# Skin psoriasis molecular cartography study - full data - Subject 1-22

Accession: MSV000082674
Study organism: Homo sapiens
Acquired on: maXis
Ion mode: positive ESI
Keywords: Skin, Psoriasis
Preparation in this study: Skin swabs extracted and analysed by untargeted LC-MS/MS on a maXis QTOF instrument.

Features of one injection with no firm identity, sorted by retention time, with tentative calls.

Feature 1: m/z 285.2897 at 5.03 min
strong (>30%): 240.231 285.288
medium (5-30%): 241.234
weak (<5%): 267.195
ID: Ion C17H37N2O+, likely [M+H]+ of C17H36N2O; structure open. A better scan would help confirm this.
Candidates for C17H36N2O [M+H]+, with the chance of each: N-[2-(dimethylamino)ethyl]tridecanamide, CCCCCCCCCCCCC(=O)NCCN(C)C, p=0.14; N-[3-(Dimethylamino)propyl]dodecanamide, CCCCCCCCCCCC(=O)NCCCN(C)C, p=0.09; none of these, p=0.77
Peaks: 285.288 = precursor; 240.231 = C15H30NO+ (loss of C2H7N)

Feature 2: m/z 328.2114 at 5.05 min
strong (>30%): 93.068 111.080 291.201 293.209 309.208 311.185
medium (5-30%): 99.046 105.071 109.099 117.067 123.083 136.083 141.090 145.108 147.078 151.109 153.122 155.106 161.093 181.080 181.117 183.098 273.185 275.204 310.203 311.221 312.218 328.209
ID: Best ion formula, uncertain: C17H30NO5+. Much of the strong signal is not assigned to this ion.

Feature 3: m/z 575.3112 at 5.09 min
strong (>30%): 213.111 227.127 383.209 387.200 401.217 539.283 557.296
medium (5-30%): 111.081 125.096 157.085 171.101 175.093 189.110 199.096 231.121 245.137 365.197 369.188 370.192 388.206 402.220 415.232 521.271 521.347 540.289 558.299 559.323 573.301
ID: Best ion formula, uncertain: C28H47O12+.
Peaks: 557.296 = C28H45O11+ (loss of H2O); 539.283 = C28H43O10+ (loss of 2 H2O); 521.271 = C28H41O9+ (loss of 3 H2O); 415.232 = C21H35O8+; 401.217 = C20H33O8+; 387.200 = C19H31O8+; 369.188 = C19H29O7+; 245.137 = C12H21O5+; 231.121 = C11H19O5+; 227.127 = C12H19O4+; 213.111 = C11H17O4+; 199.096 = C10H15O4+; 189.110 = C9H17O4+; 171.101 = C9H15O3+; 157.085 = C8H13O3+; 125.096 = C8H13O+; 111.081 = C7H11O+

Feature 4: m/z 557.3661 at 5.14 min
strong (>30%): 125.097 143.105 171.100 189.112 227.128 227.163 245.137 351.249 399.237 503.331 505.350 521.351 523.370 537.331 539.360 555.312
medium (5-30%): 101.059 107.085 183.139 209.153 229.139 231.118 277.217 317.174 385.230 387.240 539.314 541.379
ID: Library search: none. No confident formula. Neutral losses: 3 H2O to 503.331. By mass alone: 125.097 C8H13O+, 107.085 C8H11+.

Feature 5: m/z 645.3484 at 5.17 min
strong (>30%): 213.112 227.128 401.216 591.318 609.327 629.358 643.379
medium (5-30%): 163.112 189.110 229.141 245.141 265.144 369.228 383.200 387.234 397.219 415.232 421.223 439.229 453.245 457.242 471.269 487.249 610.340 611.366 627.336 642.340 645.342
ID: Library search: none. Tentative formulas, best first: C31H54N2O10P+, score 0.13; C38H49N2O7+, score 0.10. Neutral losses: H2O to 627.336, 2 H2O to 609.327, 3 H2O to 591.318. By mass alone: 163.112 C11H15O+.

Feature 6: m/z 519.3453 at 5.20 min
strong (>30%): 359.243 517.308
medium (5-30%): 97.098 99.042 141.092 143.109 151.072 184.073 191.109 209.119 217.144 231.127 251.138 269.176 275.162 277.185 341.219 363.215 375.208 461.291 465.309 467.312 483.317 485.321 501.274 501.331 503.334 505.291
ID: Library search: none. No confident formula. By mass alone: 141.092 C8H13O2+.

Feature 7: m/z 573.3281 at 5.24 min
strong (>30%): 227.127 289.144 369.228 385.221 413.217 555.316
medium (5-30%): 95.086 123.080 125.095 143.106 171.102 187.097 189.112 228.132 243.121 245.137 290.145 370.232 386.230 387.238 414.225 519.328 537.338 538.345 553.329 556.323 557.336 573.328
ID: Best ion formula, uncertain: C29H49O11+. This ion alone may not settle the call.
Peaks: 573.328 = precursor; 556.323 = C29H48O10+•; 555.316 = C29H47O10+ (loss of H2O); 414.225 = C21H34O8+•; 413.217 = C21H33O8+; 387.238 = C20H35O7+; 385.221 = C20H33O7+; 369.228 = C20H33O6+; 289.144 = C17H21O4+; 245.137 = C12H21O5+; 243.121 = C12H19O5+; 227.127 = C12H19O4+; 189.112 = C9H17O4+; 187.097 = C9H15O4+; 171.102 = C9H15O3+; 143.106 = C8H15O2+; 125.095 = C8H13O+; 123.080 = C8H11O+; 95.086 = C7H11+

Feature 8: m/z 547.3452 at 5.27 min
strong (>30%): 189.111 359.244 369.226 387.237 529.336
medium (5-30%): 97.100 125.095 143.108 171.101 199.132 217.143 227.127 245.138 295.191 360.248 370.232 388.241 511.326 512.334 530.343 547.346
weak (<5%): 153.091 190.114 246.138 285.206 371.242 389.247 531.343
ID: Best ion formula, uncertain: C28H51O10+.
Peaks: 547.346 = precursor; 530.343 = C28H50O9+•; 529.336 = C28H49O9+ (loss of H2O); 511.326 = C28H47O8+ (loss of 2 H2O); 387.237 = C20H35O7+; 371.242 = C20H35O6+; 369.226 = C20H33O6+; 359.244 = C19H35O6+; 295.191 = C17H27O4+; 285.206 = C16H29O4+; 245.138 = C12H21O5+; 227.127 = C12H19O4+; 217.143 = C11H21O4+; 199.132 = C11H19O3+; 189.111 = C9H17O4+; 171.101 = C9H15O3+; 153.091 = C9H13O2+; 125.095 = C8H13O+; 97.100 = C7H13+

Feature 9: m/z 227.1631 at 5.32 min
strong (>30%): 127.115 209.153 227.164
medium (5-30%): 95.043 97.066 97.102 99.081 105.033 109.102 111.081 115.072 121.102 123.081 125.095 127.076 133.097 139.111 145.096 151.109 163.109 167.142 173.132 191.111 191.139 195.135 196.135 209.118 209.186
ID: Best ion formula, uncertain: C13H23O3+.

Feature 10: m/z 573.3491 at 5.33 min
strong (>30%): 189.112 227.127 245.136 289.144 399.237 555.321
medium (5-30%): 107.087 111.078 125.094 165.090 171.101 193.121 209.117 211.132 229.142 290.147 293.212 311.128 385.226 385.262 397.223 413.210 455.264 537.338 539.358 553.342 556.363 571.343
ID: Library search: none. No confident formula. Neutral losses: HF to 553.342, H2S to 539.358.

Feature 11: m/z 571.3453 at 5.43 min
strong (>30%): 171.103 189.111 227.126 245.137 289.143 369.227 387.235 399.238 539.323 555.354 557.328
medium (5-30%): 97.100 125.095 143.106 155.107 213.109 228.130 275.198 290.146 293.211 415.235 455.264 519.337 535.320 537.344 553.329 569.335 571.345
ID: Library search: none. No confident formula. By mass alone: 155.107 C9H15O2+, 97.100 C7H13+.

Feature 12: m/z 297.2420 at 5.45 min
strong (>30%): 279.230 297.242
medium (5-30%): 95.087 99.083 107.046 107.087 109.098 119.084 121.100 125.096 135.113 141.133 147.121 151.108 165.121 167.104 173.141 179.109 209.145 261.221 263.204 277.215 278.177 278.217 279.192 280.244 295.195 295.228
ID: Ion formula C18H33O3+; adduct and structure open.

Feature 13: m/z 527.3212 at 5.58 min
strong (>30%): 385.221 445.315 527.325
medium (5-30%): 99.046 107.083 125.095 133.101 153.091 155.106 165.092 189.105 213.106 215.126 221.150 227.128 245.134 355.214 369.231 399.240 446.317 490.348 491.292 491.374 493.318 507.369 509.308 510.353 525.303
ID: Best ion formula, uncertain: C28H47O9+.
Peaks: 527.325 = precursor; 509.308 = C28H45O8+ (loss of H2O); 445.315 = C24H45O7+ (loss of C4H2O2); 385.221 = C20H33O7+; 227.128 = C12H19O4+; 215.126 = C11H19O4+; 155.106 = C9H15O2+; 153.091 = C9H13O2+; 133.101 = C10H13+; 125.095 = C8H13O+

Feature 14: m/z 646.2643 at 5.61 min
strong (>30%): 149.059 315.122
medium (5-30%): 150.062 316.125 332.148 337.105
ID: Tentatively Diethylene glycol dibenzoate, O=C(OCCOCCOC(=O)c1ccccc1)c1ccccc1 (C18H18O5, [2M+NH4]+). This ion alone may not settle the call.
Peaks: 337.105 = C20H17O5+; 332.148 = C18H22NO5+; 315.122 = C18H19O5+; 149.059 = C9H9O2+

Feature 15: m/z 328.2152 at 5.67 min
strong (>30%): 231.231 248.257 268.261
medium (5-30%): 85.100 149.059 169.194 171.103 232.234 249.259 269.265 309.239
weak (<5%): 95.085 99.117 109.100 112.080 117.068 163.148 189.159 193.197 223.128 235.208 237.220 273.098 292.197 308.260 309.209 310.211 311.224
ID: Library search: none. No confident formula. Neutral losses: SO3 to 248.257. By mass alone: 169.194 C12H25+, 85.100 C6H13+.

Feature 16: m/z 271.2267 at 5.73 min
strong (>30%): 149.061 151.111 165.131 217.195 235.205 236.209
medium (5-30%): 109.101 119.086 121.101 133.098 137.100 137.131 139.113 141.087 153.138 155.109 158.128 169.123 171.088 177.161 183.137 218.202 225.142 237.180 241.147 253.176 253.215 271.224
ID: Ion formula C16H31O3+; adduct and structure open.

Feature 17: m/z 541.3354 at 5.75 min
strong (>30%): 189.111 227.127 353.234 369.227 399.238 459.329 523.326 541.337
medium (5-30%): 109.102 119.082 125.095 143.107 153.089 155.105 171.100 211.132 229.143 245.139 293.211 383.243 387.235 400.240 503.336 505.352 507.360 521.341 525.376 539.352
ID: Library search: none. Tentative formulas, best first: C29H49O9+, score 0.85. Under C29H49O9+: fragments: 523.326 C29H47O8+, 459.329 C25H47O7+, 399.238 C21H35O7+, 387.235 C20H35O7+, 383.243 C21H35O6+, 369.227 C20H33O6+, 293.211 C18H29O3+, 245.139 C12H21O5+, 229.143 C12H21O4+, 227.127 C12H19O4+, 211.132 C12H19O3+, 189.111 C9H17O4+, 171.100 C9H15O3+, 155.105 C9H15O2+, 153.089 C9H13O2+, 143.107 C8H15O2+, 125.095 C8H13O+.

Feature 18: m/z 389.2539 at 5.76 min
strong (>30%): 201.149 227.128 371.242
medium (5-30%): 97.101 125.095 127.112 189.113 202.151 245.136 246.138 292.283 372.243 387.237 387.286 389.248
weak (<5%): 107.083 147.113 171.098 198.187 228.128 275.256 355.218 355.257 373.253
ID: Best ion formula, uncertain: C20H37O7+.
Peaks: 389.248 = precursor; 371.242 = C20H35O6+ (loss of H2O); 275.256 = C16H35O3+; 245.136 = C12H21O5+; 227.128 = C12H19O4+; 201.149 = C11H21O3+; 189.113 = C9H17O4+; 127.112 = C8H15O+; 125.095 = C8H13O+; 97.101 = C7H13+

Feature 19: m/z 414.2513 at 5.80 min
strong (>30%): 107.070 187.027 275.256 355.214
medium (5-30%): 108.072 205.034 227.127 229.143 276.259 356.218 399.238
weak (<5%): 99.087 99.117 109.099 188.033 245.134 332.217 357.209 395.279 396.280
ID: Ion C18H40NO7S+, likely [M+NH4]+ of C18H36O7S; structure open.
Candidates for C18H36O7S [M+NH4]+, with the chance of each: CCCCCCCCCCCCOCCOCCOS(=O)(=O)OC(C)=O (in silico), p=0.16; none of these, p=0.84
Peaks: 355.214 = C16H35O6S+ (loss of C2H5NO); 275.256 = C16H35O3+; 227.127 = C12H19O4+; 187.027 = C4H11O6S+; 107.070 = C4H11O3+
